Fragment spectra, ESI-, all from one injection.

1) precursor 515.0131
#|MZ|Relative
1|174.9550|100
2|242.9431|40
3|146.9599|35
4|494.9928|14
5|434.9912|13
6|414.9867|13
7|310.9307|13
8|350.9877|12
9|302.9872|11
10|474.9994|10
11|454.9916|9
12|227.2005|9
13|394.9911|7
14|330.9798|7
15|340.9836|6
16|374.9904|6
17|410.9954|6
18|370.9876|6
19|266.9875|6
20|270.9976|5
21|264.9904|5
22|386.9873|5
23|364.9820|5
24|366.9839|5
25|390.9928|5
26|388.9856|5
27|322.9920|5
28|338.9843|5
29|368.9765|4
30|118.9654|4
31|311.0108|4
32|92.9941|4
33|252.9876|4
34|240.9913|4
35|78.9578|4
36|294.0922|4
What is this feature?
Likely inorganic or metal-containing ion. A better scan would help confirm this. The spectrum may be mixed. It comes off at 409 s. Collision energy 40.

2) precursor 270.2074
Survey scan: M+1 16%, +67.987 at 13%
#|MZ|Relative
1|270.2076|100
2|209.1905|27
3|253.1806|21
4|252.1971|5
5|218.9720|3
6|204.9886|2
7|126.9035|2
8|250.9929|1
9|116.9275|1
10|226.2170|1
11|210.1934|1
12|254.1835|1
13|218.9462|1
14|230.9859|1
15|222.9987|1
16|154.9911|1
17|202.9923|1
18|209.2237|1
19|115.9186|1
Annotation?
Precursor loses NH3 to 253.1806, H2O to 252.1971. Ranked ion formulas (unconfirmed): C15H28NO3- 0.95. If right, neutral C15H29NO3, [M-H]-. Under C15H28NO3-: fragments: 253.1806 C15H25O3-, 252.1971 C15H26NO2-, 226.2170 C14H28NO-, 209.1905 C14H25O-. It comes off at 412 s. Collision energy 40.

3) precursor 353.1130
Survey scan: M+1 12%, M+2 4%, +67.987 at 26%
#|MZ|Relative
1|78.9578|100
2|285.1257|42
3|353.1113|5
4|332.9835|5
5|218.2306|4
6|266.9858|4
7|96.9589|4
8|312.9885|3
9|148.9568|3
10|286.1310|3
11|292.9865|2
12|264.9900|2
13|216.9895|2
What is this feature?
Best ion formula, uncertain: C15H23NaO6P-. This ion alone may not settle the call. It comes off at 418 s. Collision energy 40.
Annotated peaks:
78.9578: O3P-
285.1257: C14H22O4P- (loss of CHNaO2)
353.1113: C15H23NaO6P- (precursor)

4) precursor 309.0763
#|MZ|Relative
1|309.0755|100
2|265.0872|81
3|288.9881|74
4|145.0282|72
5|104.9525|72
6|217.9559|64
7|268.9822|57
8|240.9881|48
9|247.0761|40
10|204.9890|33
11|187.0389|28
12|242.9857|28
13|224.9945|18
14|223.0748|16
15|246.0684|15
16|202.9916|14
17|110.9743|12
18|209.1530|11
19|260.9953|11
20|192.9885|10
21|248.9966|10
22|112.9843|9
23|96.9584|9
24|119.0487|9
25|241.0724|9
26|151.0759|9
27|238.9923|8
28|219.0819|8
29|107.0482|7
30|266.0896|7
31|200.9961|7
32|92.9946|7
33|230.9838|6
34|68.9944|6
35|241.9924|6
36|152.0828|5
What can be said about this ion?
Likely formula C18H14O5 ([M-H]-, ion C18H13O5-). The spectrum may be mixed. It comes off at 412 s. Collision energy 40.

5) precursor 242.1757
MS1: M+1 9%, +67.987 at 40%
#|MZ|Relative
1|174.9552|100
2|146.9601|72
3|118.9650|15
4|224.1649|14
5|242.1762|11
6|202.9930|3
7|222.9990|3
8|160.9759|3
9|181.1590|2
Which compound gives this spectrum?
Likely formula C13H25NO3 ([M-H]-, ion C13H24NO3-). Much of the strong signal is not assigned to this ion. It comes off at 416 s. Collision energy 40.

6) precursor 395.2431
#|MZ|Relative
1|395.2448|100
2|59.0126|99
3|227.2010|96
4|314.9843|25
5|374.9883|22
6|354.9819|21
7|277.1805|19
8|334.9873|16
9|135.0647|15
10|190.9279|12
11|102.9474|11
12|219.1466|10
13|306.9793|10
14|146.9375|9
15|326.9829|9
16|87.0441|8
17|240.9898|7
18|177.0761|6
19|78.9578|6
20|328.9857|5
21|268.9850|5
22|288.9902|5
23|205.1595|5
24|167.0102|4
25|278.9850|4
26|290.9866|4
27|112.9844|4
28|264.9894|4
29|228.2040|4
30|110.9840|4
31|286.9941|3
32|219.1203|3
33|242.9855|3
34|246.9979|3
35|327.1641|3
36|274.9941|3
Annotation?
Tentatively CC(C)(C)c1cc(CCC(=O)OCC(CO)(CO)CO)cc(C(C)(C)C)c1O or a related isomer (C22H36O6, [M-H]-). The spectrum may be mixed. It comes off at 410 s. Collision energy 40.
Structure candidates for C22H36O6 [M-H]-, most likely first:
CC(C)(C)c1cc(CCC(=O)OCC(CO)(CO)CO)cc(C(C)(C)C)c1O 0.16
something else 0.84
Annotated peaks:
59.0126: C2H3O2-
87.0441: C4H7O2-
135.0647: C5H11O4-
177.0761: C7H13O5-
205.1595: C14H21O- (loss of C8H14O5)
227.2010: C14H27O2- (loss of C8H8O4)
277.1805: C17H25O3- (loss of C5H10O3)
395.2448: C22H35O6- (precursor)

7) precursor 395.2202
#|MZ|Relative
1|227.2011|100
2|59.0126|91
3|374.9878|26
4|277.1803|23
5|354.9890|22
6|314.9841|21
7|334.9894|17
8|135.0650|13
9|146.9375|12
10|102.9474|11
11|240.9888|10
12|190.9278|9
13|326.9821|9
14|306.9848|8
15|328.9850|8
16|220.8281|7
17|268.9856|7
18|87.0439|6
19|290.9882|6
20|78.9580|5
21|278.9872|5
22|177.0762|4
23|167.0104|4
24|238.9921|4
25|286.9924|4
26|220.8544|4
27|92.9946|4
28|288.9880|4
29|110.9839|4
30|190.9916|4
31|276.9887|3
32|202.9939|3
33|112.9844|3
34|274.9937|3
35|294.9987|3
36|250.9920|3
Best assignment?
Likely formula C18H37O7P ([M-H]-, ion C18H36O7P-). Likely class: Glycerophospholipids. The spectrum may be mixed. It comes off at 411 s. Collision energy 40.
Structure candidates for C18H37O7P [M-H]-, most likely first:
(2-methoxy-3-phosphonooxypropyl) tetradecanoate, CCCCCCCCCCCCCC(=O)OCC(COP(=O)(O)O)OC 0.11
CCCCCCCCCCCCCC(=O)OCC(O)COP(=O)(O)OC (in silico) 0.09
CCCCCCCCCCCCCC(=O)OC(CO)COP(=O)(O)OC (in silico) 0.03
something else 0.77
Annotated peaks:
59.0126: C2H3O2-
78.9580: O3P-
87.0439: C4H7O2-
135.0650: C5H11O4-
167.0104: C4H8O5P-
227.2011: C14H27O2- (loss of C4H9O5P)
277.1803: C17H25O3- (loss of CH11O4P)

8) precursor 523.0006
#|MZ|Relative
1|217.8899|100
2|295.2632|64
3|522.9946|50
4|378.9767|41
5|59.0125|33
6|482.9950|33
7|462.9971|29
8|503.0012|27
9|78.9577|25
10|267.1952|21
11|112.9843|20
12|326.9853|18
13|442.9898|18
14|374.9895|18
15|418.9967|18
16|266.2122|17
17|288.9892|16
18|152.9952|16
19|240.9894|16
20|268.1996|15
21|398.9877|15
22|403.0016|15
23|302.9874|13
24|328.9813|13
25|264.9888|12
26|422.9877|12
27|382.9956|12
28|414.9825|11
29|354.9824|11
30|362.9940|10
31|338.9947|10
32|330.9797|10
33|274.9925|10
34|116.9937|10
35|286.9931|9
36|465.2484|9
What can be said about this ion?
Unknown. The spectrum may be mixed. It comes off at 407 s. Collision energy 40.

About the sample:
Sample origin: Edwardsiella tarda
Mass spectrometer: Agilent 6470A
Preparation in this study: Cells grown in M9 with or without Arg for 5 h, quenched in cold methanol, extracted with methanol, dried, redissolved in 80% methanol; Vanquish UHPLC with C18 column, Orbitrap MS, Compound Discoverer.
Strain: ATCC 15947
Medium: M9 minimal medium
Treatment: control (no arginine)
Time: 5 h
Material: Bacterial cells
Title: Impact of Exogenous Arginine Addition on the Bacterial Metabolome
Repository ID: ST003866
